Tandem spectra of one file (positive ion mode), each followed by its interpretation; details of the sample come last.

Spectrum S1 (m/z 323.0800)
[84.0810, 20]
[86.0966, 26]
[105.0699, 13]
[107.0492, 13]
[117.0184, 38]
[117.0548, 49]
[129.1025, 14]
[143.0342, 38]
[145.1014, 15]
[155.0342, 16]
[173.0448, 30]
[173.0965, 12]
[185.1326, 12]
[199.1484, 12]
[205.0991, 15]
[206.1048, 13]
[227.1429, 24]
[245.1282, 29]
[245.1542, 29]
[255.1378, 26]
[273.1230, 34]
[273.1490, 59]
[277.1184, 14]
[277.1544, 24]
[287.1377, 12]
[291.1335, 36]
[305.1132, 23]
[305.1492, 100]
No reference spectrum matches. No confident formula. By mass alone: 173.0448 C7H9O5+, 155.0342 C7H7O4+, 145.1014 C11H13+, 143.0342 C6H7O4+, 117.0548 C5H9O3+, 117.0184 C4H5O4+, 107.0492 C7H7O+, 105.0699 C8H9+, 86.0966 C5H12N+, 84.0810 C5H10N+. Possible markers: 86.0966 (leucine or isoleucine immonium), 84.0810 (lysine or pipecolate immonium). It comes off at 3.2 min.

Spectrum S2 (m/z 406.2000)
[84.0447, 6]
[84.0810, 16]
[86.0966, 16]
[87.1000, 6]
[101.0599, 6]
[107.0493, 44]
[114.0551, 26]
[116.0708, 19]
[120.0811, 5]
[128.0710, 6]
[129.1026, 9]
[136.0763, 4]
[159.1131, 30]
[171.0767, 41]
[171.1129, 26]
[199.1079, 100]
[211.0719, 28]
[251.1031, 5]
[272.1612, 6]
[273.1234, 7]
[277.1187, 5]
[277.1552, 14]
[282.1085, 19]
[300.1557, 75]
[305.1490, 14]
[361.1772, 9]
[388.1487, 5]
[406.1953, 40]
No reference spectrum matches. No confident formula. By mass alone: 171.1129 C8H15N2O2+, 171.0767 C7H11N2O3+, 159.1131 C7H15N2O2+, 129.1026 C6H13N2O+, 128.0710 C6H10NO2+, 116.0708 C5H10NO2+, 114.0551 C5H8NO2+, 107.0493 C7H7O+, 101.0599 C5H9O2+, 86.0966 C5H12N+, 84.0810 C5H10N+, 84.0447 C4H6NO+. Possible markers: 86.0966 (leucine or isoleucine immonium), 84.0810 (lysine or pipecolate immonium). It comes off at 3.2 min.

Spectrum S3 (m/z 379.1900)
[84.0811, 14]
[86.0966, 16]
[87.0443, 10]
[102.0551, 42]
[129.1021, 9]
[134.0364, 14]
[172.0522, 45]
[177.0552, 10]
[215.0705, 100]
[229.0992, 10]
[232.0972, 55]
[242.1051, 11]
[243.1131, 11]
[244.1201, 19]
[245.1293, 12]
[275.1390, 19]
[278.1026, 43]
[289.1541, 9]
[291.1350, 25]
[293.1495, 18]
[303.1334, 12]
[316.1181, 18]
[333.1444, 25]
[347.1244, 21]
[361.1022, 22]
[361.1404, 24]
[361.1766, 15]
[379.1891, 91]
Likely calcium adduct ion: CaC13H31N4O6+. It comes off at 3.2 min.

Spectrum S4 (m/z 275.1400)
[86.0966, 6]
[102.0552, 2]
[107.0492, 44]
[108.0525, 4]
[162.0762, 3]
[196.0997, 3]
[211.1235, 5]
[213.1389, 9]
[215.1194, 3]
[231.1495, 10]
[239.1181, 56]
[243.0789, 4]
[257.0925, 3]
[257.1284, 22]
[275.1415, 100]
Likely calcium adduct ion: CaC9H23N4O3+. It comes off at 3.2 min.

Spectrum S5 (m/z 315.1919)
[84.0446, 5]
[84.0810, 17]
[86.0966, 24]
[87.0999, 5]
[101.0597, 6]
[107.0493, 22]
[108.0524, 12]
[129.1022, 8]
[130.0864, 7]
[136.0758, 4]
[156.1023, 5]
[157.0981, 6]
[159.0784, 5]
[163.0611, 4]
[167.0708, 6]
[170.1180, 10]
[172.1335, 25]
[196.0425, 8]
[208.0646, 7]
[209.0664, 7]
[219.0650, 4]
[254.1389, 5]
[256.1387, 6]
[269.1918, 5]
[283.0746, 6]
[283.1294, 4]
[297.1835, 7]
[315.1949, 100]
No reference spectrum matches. Ranked ion formulas (unconfirmed): C15H27N2O5+ 0.77. The first would be C15H26N2O5 as [M+H]+. Assuming C15H27N2O5+: peaks explained: 254.1389 C13H20NO4+, 172.1335 C9H18NO2+, 170.1180 C9H16NO2+, 167.0708 C9H11O3+, 163.0611 C6H11O5+, 157.0981 C7H13N2O2+, 156.1023 C8H14NO2+, 136.0758 C8H10NO+, 130.0864 C6H12NO2+, 129.1022 C6H13N2O+, 107.0493 C7H7O+, 101.0597 C5H9O2+, 86.0966 C5H12N+, 84.0810 C5H10N+, 84.0446 C4H6NO+. It comes off at 3.2 min.

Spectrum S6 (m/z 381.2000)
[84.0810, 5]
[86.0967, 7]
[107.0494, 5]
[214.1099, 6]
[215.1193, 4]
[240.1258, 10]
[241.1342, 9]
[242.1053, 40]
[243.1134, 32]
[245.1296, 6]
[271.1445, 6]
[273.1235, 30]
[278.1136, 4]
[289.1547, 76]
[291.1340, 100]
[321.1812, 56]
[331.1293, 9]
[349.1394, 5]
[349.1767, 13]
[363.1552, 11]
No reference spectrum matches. Ranked ion formulas (unconfirmed): C17H30N2NaO6+ 0.10. By mass alone: 86.0967 C5H12N+, 84.0810 C5H10N+. It comes off at 3.3 min.

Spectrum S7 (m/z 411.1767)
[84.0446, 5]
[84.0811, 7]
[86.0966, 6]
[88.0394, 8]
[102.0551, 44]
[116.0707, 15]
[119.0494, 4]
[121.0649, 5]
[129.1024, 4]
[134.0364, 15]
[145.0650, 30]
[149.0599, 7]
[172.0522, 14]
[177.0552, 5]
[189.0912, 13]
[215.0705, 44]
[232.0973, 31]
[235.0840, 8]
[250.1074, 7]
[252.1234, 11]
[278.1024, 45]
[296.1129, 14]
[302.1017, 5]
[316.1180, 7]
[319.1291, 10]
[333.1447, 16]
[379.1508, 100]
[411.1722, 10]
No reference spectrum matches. Ranked ion formulas (unconfirmed): C19H27N2O8+ 0.66. The first would be C19H26N2O8 as [M+H]+. Assuming C19H27N2O8+: fragment formulas: 379.1508 C18H23N2O7+, 333.1447 C17H21N2O5+, 319.1291 C16H19N2O5+, 316.1180 C17H18NO5+, 302.1017 C16H16NO5+, 296.1129 C14H18NO6+, 278.1024 C14H16NO5+, 252.1234 C13H18NO4+, 250.1074 C13H16NO4+, 232.0973 C13H14NO3+, 215.0705 C13H11O3+, 189.0912 C12H13O2+, 177.0552 C10H9O3+, 149.0599 C9H9O2+, 145.0650 C10H9O+, 129.1024 C6H13N2O+, 121.0649 C8H9O+, 119.0494 C8H7O+, 116.0707 C5H10NO2+, 102.0551 C4H8NO2+, 88.0394 C3H6NO2+, 86.0966 C5H12N+, 84.0811 C5H10N+, 84.0446 C4H6NO+. Mass differences fit CH4O to 379.1508. It comes off at 3.3 min.

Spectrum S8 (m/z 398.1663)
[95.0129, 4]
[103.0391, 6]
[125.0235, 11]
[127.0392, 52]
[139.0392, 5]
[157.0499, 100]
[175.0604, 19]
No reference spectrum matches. No confident formula. By mass alone: 157.0499 C7H9O4+, 139.0392 C7H7O3+, 127.0392 C6H7O3+, 125.0235 C6H5O3+, 103.0391 C4H7O3+. It comes off at 3.3 min.

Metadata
Source given for the study: environmental samples
Mass spectrometer: Q Exactive
Preparation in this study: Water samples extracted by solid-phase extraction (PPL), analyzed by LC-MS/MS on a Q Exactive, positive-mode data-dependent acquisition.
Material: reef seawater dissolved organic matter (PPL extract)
Extract: solid-phase extraction (PPL)
Setting: coral reef, Moorea
Title: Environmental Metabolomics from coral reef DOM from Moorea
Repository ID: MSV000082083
